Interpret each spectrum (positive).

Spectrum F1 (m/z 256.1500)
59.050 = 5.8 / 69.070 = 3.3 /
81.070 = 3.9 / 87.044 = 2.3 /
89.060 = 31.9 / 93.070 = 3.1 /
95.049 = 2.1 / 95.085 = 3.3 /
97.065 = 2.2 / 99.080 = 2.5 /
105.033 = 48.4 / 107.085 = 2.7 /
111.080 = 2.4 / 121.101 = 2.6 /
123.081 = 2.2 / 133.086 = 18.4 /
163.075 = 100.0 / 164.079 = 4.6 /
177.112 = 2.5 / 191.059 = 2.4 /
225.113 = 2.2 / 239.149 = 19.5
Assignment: Fragments with one fitting formula: 133.086 C6H13O3+, 89.060 C4H9O2+, 59.050 C3H7O+. Elutes at 183 s.

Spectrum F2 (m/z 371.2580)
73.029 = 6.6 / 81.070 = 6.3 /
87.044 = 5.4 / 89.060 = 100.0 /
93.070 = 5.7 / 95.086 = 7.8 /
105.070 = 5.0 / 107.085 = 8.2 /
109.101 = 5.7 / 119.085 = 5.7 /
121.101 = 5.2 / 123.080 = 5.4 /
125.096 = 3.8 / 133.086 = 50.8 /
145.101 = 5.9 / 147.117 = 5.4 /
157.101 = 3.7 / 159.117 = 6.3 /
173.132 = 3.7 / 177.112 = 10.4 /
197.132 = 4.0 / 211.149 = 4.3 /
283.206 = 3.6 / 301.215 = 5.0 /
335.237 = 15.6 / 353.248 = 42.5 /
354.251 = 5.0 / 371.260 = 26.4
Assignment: Ion C24H35O3+, likely [M+H-2H2O]+ of C24H38O5; structure open. Likely class: Steroids and steroid derivatives. Elutes at 200 s.
Peaks: 73.029 C3H5O2+ | 81.070 C6H9+ | 87.044 C4H7O2+ | 93.070 C7H9+ | 95.086 C7H11+ | 105.070 C8H9+ | 107.085 C8H11+ | 109.101 C8H13+ | 119.085 C9H11+ | 121.101 C9H13+ | 123.080 C8H11O+ | 145.101 C11H13+ | 147.117 C11H15+ | 159.117 C12H15+ | 211.149 C16H19+ loss of C8H16O3 | 301.215 C20H29O2+ loss of C4H6O | 335.237 C24H31O+ loss of 2 H2O | 353.248 C24H33O2+ loss of H2O | 371.260 precursor

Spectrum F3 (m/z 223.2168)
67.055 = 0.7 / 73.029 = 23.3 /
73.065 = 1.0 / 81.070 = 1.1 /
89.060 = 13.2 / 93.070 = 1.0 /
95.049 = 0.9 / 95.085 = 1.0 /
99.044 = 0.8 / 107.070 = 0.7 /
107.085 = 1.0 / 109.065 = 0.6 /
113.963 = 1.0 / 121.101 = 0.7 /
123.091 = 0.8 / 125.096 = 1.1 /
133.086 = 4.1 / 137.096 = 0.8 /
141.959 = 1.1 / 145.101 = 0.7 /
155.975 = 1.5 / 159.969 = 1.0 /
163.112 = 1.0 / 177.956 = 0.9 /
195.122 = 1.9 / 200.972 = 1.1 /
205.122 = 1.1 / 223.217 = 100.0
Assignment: Not annotated. Elutes at 189 s.

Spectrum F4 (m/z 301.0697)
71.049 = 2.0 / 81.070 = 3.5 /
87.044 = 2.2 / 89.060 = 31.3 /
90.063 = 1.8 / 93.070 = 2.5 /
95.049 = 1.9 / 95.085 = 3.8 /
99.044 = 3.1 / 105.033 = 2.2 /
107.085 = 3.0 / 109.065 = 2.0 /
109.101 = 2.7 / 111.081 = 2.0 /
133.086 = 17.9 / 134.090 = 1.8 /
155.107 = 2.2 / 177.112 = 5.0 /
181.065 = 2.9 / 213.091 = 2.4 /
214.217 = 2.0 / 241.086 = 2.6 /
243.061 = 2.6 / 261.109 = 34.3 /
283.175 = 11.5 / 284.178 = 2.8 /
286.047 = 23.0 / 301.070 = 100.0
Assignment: Tentative composition C16H13O6+. Elutes at 183 s.

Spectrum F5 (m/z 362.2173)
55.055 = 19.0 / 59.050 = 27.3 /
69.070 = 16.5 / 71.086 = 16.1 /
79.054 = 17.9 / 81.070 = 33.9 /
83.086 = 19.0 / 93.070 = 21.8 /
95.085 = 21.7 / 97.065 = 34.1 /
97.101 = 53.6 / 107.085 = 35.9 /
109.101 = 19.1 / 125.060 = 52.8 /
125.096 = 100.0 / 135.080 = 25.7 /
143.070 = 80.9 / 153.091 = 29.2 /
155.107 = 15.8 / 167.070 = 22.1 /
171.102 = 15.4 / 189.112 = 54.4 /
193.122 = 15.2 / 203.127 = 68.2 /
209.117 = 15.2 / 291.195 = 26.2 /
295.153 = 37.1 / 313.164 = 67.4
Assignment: Tentative composition C17H32NO7+. The call may need more than this one scan. Elutes at 196 s.
Peaks: 55.055 C4H7+ | 59.050 C3H7O+ | 69.070 C5H9+ | 71.086 C5H11+ | 79.054 C6H7+ | 81.070 C6H9+ | 83.086 C6H11+ | 93.070 C7H9+ | 95.085 C7H11+ | 97.065 C6H9O+ | 97.101 C7H13+ | 107.085 C8H11+ | 109.101 C8H13+ | 125.060 C7H9O2+ | 125.096 C8H13O+ | 135.080 C9H11O+ | 143.070 C7H11O3+ | 153.091 C9H13O2+ | 155.107 C9H15O2+ | 167.070 C9H11O3+ loss of C8H21NO4 | 171.102 C9H15O3+ loss of C8H17NO4 | 189.112 C9H17O4+ loss of C8H15NO3 | 193.122 C12H17O2+ loss of C5H15NO5 | 203.127 C10H19O4+ loss of C7H13NO3 | 295.153 C16H23O5+ loss of CH9NO2 | 313.164 C16H25O6+ loss of CH7NO

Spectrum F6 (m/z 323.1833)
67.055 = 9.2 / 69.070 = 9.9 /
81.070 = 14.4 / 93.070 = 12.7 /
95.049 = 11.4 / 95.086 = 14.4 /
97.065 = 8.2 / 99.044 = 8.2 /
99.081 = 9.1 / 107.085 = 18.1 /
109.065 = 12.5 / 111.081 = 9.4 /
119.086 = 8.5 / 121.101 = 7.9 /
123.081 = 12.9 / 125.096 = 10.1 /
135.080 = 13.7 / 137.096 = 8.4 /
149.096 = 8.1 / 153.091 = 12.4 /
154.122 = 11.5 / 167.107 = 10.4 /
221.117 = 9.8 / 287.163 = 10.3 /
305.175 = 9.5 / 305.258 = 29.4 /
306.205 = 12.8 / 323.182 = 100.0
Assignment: Neutral losses: 2 H2O to 287.163. Fragments with one fitting formula: 137.096 C9H13O+, 125.096 C8H13O+, 123.081 C8H11O+, 121.101 C9H13+, 119.086 C9H11+, 111.081 C7H11O+, 109.065 C7H9O+, 107.085 C8H11+, 99.081 C6H11O+, 99.044 C5H7O2+, 97.065 C6H9O+, 95.086 C7H11+, 95.049 C6H7O+, 93.070 C7H9+, 81.070 C6H9+, 69.070 C5H9+, 67.055 C5H7+. Elutes at 194 s.

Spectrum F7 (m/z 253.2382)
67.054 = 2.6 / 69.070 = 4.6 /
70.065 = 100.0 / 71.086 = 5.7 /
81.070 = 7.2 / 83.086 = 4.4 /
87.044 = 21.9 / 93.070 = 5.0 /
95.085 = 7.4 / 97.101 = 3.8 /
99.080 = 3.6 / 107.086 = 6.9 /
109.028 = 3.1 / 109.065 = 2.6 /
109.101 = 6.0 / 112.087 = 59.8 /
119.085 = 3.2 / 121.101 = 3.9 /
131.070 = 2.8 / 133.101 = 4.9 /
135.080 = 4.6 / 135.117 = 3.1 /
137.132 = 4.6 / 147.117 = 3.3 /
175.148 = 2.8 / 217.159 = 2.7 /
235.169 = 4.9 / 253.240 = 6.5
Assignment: Tentative formulas, best first: C14H29N4+ 0.22. Fragments with one fitting formula: 112.087 C5H10N3+, 70.065 C4H8N+. Elutes at 192 s.

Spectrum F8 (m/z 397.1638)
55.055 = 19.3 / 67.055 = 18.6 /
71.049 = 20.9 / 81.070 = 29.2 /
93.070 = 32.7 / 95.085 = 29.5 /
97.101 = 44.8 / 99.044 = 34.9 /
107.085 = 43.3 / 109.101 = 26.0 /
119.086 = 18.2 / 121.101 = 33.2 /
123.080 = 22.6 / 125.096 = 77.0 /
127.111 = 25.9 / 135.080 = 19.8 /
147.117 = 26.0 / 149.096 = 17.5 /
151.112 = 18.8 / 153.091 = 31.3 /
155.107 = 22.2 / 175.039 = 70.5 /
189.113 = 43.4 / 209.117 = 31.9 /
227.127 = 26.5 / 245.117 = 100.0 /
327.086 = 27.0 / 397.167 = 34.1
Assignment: Tentative composition C23H25O6+. Elutes at 190 s.
Peaks: 55.055 C4H7+ | 67.055 C5H7+ | 71.049 C4H7O+ | 81.070 C6H9+ | 93.070 C7H9+ | 95.085 C7H11+ | 97.101 C7H13+ | 99.044 C5H7O2+ | 107.085 C8H11+ | 109.101 C8H13+ | 119.086 C9H11+ | 121.101 C9H13+ | 123.080 C8H11O+ | 125.096 C8H13O+ | 127.111 C8H15O+ | 135.080 C9H11O+ | 147.117 C11H15+ | 149.096 C10H13O+ | 151.112 C10H15O+ | 153.091 C9H13O2+ | 155.107 C9H15O2+ | 175.039 C10H7O3+ | 189.113 C9H17O4+ | 209.117 C12H17O3+ loss of C11H8O3 | 227.127 C12H19O4+ loss of C11H6O2 | 245.117 C15H17O3+ loss of C8H8O3 | 327.086 C18H15O6+ loss of C5H10 | 397.167 precursor

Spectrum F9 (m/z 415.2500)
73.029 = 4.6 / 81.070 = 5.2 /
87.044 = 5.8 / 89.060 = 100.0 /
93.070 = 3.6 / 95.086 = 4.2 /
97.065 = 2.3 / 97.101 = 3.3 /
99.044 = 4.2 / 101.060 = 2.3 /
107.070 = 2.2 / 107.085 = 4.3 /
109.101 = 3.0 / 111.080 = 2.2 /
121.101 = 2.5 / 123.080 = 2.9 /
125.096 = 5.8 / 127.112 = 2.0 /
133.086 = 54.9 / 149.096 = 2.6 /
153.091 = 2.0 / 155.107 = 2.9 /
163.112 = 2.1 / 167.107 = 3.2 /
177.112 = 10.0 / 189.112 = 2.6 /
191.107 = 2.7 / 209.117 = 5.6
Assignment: Tentative composition C25H35O5+. This scan alone may not settle the call. Elutes at 188 s.
Peaks: 73.029 C3H5O2+ | 81.070 C6H9+ | 87.044 C4H7O2+ | 95.086 C7H11+ | 99.044 C5H7O2+ | 107.085 C8H11+ | 125.096 C8H13O+ | 209.117 C12H17O3+

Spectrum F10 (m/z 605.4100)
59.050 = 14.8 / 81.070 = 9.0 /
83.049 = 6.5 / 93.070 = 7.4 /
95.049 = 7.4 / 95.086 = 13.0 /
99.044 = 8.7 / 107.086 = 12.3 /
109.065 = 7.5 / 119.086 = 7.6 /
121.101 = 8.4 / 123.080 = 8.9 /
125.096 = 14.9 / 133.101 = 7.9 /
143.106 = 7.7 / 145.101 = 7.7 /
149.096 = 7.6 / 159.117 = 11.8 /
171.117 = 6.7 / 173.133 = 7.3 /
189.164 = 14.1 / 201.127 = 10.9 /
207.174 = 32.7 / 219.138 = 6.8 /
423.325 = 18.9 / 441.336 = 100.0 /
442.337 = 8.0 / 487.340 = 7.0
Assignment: Fragments with one fitting formula: 173.133 C13H17+, 171.117 C13H15+, 159.117 C12H15+, 149.096 C10H13O+, 145.101 C11H13+, 133.101 C10H13+, 121.101 C9H13+, 119.086 C9H11+, 107.086 C8H11+, 99.044 C5H7O2+, 95.086 C7H11+, 93.070 C7H9+, 83.049 C5H7O+, 81.070 C6H9+, 59.050 C3H7O+. Elutes at 198 s.

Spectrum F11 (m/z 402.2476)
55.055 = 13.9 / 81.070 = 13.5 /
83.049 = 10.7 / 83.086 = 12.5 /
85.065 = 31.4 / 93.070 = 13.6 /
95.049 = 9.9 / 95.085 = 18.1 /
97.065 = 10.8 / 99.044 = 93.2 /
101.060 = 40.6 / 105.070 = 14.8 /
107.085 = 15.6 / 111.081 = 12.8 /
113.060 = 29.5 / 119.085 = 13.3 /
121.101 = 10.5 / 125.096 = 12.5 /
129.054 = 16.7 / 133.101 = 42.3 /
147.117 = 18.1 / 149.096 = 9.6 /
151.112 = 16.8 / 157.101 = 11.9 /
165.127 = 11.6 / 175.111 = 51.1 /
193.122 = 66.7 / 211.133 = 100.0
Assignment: Tentative formulas, best first: C20H36NO7+ 0.81. If C20H36NO7+: fragments: 211.133 C12H19O3+, 193.122 C12H17O2+, 175.111 C12H15O+, 165.127 C11H17O+, 157.101 C12H13+, 151.112 C10H15O+, 149.096 C10H13O+, 147.117 C11H15+, 133.101 C10H13+, 129.054 C6H9O3+, 125.096 C8H13O+, 121.101 C9H13+, 119.085 C9H11+, 113.060 C6H9O2+, 111.081 C7H11O+, 107.085 C8H11+, 105.070 C8H9+, 101.060 C5H9O2+, 99.044 C5H7O2+, 97.065 C6H9O+, 95.085 C7H11+, 95.049 C6H7O+, 93.070 C7H9+, 85.065 C5H9O+, 83.086 C6H11+, 83.049 C5H7O+, 81.070 C6H9+, 55.055 C4H7+. Elutes at 192 s.

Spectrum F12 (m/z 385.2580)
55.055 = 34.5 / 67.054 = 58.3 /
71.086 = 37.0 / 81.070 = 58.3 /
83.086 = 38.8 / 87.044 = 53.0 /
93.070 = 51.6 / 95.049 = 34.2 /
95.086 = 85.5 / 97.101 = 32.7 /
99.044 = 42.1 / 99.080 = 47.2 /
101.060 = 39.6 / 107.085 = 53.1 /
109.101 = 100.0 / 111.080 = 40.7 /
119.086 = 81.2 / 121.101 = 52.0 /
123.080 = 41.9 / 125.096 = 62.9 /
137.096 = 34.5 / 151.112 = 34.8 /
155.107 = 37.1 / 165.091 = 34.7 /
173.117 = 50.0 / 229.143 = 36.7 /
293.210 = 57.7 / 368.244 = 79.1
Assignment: Tentative composition C21H37O6+. Elutes at 186 s.
Peaks: 55.055 C4H7+ | 67.054 C5H7+ | 71.086 C5H11+ | 81.070 C6H9+ | 83.086 C6H11+ | 87.044 C4H7O2+ | 93.070 C7H9+ | 95.049 C6H7O+ | 95.086 C7H11+ | 97.101 C7H13+ | 99.044 C5H7O2+ | 99.080 C6H11O+ | 101.060 C5H9O2+ | 107.085 C8H11+ | 109.101 C8H13+ | 111.080 C7H11O+ | 119.086 C9H11+ | 121.101 C9H13+ | 123.080 C8H11O+ | 125.096 C8H13O+ | 137.096 C9H13O+ | 151.112 C10H15O+ | 155.107 C9H15O2+ | 165.091 C10H13O2+ | 173.117 C9H17O3+ | 229.143 C12H21O4+ loss of C9H16O2 | 293.210 C18H29O3+ loss of C3H8O3

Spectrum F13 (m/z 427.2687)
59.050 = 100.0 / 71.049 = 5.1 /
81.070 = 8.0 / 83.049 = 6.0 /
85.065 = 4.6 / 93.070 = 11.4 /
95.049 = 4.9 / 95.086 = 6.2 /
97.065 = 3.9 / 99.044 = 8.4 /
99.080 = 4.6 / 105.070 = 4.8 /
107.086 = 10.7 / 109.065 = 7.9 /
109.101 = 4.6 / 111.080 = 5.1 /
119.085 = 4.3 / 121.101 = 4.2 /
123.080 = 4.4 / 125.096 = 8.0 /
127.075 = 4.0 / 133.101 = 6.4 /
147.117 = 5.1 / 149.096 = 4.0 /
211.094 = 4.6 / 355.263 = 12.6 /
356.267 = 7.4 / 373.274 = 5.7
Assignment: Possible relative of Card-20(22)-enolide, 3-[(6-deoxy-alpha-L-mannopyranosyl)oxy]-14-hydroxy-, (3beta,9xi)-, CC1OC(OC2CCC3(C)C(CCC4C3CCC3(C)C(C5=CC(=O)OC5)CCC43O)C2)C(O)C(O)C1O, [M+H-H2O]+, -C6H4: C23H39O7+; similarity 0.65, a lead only. Fragments with one fitting formula: 147.117 C11H15+, 133.101 C10H13+, 125.096 C8H13O+, 109.065 C7H9O+, 107.086 C8H11+, 99.044 C5H7O2+, 95.086 C7H11+, 93.070 C7H9+, 83.049 C5H7O+, 81.070 C6H9+, 71.049 C4H7O+, 59.050 C3H7O+. Elutes at 182 s.

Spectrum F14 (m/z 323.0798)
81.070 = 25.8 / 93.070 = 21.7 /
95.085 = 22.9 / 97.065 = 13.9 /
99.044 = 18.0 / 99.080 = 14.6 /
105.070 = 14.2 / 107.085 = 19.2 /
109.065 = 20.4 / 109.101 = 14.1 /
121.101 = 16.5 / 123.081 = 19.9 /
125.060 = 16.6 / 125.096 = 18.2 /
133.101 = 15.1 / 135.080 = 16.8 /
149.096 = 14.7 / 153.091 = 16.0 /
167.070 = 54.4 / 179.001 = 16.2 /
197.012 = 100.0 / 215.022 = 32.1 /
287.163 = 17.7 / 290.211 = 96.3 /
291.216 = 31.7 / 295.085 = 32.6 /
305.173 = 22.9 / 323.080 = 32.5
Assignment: Likely metal adduct ion. This scan alone may not settle the call. Elutes at 187 s.

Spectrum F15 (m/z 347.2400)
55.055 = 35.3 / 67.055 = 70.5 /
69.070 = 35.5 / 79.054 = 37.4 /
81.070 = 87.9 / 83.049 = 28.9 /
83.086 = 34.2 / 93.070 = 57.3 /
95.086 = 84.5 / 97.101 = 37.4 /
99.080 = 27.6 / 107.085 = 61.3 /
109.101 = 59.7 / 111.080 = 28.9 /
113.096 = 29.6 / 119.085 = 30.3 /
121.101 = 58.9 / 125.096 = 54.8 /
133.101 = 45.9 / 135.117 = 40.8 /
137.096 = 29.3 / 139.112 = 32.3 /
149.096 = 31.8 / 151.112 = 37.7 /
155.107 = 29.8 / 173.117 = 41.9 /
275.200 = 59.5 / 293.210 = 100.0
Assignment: Fragments with one fitting formula: 149.096 C10H13O+, 139.112 C9H15O+, 135.117 C10H15+, 133.101 C10H13+, 125.096 C8H13O+, 121.101 C9H13+, 119.085 C9H11+, 111.080 C7H11O+, 109.101 C8H13+, 107.085 C8H11+, 99.080 C6H11O+, 97.101 C7H13+, 95.086 C7H11+, 93.070 C7H9+, 83.086 C6H11+, 83.049 C5H7O+, 81.070 C6H9+, 79.054 C6H7+, 69.070 C5H9+, 67.055 C5H7+, 55.055 C4H7+. Elutes at 189 s.

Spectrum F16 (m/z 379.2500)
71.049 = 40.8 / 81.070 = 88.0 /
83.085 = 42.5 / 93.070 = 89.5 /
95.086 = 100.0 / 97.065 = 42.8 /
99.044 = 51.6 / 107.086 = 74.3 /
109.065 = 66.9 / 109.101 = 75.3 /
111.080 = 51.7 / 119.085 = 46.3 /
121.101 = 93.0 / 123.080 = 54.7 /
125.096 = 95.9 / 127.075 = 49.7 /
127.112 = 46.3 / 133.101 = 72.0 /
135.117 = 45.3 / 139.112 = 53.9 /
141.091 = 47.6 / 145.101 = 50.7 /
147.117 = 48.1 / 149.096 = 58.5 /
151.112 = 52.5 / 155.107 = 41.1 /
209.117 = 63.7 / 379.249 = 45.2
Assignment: Ion C22H35O5+, likely [M+H]+ of C22H34O5; structure open. Elutes at 196 s.
Peaks: 71.049 C4H7O+ | 81.070 C6H9+ | 83.085 C6H11+ | 93.070 C7H9+ | 95.086 C7H11+ | 97.065 C6H9O+ | 99.044 C5H7O2+ | 107.086 C8H11+ | 109.065 C7H9O+ | 109.101 C8H13+ | 111.080 C7H11O+ | 119.085 C9H11+ | 121.101 C9H13+ | 123.080 C8H11O+ | 125.096 C8H13O+ | 127.075 C7H11O2+ | 127.112 C8H15O+ | 133.101 C10H13+ | 135.117 C10H15+ | 139.112 C9H15O+ | 141.091 C8H13O2+ | 145.101 C11H13+ | 147.117 C11H15+ | 149.096 C10H13O+ | 151.112 C10H15O+ | 155.107 C9H15O2+ | 209.117 C12H17O3+ loss of C10H18O2 | 379.249 precursor

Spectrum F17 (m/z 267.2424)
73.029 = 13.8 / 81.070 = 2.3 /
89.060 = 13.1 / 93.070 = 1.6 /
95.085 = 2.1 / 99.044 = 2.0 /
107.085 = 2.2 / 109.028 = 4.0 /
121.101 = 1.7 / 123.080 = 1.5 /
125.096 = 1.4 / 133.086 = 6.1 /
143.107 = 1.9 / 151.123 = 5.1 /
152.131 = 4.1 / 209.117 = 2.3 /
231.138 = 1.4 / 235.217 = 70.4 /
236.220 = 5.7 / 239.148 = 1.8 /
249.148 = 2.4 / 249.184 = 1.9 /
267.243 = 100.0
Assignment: Tentative composition C16H31N2O+. This ion alone may not settle the call. Elutes at 195 s.
Peaks: 151.123 C9H15N2+ loss of C7H16O | 235.217 C15H27N2+ loss of CH4O | 267.243 precursor

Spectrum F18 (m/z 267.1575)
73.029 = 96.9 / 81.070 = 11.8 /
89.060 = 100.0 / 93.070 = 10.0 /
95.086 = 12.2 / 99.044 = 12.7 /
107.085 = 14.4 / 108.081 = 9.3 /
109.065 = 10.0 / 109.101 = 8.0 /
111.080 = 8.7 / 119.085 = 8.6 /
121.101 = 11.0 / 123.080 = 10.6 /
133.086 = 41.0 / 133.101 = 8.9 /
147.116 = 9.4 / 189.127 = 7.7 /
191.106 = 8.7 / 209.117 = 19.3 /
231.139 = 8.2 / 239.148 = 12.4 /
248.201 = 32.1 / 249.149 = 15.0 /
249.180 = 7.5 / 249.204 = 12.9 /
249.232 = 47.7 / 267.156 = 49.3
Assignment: Tentative composition C15H23O4+. Elutes at 189 s.
Peaks: 73.029 C3H5O2+ loss of C12H18O2 | 81.070 C6H9+ loss of C9H14O4 | 93.070 C7H9+ loss of C8H14O4 | 95.086 C7H11+ loss of C8H12O4 | 99.044 C5H7O2+ loss of C10H16O2 | 107.085 C8H11+ loss of C7H12O4 | 109.065 C7H9O+ loss of C8H14O3 | 109.101 C8H13+ loss of C7H10O4 | 111.080 C7H11O+ loss of C8H12O3 | 119.085 C9H11+ loss of C6H12O4 | 121.101 C9H13+ loss of C6H10O4 | 123.080 C8H11O+ loss of C7H12O3 | 133.101 C10H13+ loss of C5H10O4 | 147.116 C11H15+ loss of C4H8O4 | 189.127 C13H17O+ loss of C2H6O3 | 191.106 C12H15O2+ loss of C3H8O2 | 209.117 C12H17O3+ loss of C3H6O | 231.139 C15H19O2+ loss of 2 H2O | 249.149 C15H21O3+ loss of H2O | 267.156 precursor

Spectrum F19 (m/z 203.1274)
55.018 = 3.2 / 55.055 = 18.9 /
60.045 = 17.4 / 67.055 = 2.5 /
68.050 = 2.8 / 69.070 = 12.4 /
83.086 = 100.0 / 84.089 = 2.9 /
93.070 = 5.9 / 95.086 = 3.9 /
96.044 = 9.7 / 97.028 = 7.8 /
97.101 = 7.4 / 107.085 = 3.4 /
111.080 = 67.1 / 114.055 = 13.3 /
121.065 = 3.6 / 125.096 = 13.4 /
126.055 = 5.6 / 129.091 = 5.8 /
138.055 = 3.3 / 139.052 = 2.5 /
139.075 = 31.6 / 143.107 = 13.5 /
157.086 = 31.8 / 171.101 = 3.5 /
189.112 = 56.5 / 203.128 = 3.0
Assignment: Ion C10H19O4+, likely [M+H]+ of C10H18O4; structure open. Elutes at 199 s.
Peaks: 55.055 C4H7+ loss of C6H12O4 | 69.070 C5H9+ loss of C5H10O4 | 83.086 C6H11+ loss of C4H8O4 | 93.070 C7H9+ loss of C3H10O4 | 97.028 C5H5O2+ loss of C5H14O2 | 97.101 C7H13+ loss of C3H6O4 | 111.080 C7H11O+ loss of C3H8O3 | 125.096 C8H13O+ loss of C2H6O3 | 129.091 C7H13O2+ loss of C3H6O2 | 139.075 C8H11O2+ loss of C2H8O2 | 143.107 C8H15O2+ loss of C2H4O2 | 157.086 C8H13O3+ loss of C2H6O | 189.112 C9H17O4+ loss of CH2 | 203.128 precursor
Structure candidates for C10H18O4 [M+H]+, most likely first: Dimethyl suberate, COC(=O)CCCCCCC(=O)OC, p=0.07 | Sebacic acid, O=C(O)CCCCCCCCC(=O)O, p=0.03 | not listed, p=0.90

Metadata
Source given for the study: environmental samples
Instrument: Q Exactive
Preparation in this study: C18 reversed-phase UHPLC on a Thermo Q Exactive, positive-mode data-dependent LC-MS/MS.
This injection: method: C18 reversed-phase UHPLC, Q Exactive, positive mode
Project: EMP 500 Metabolomics
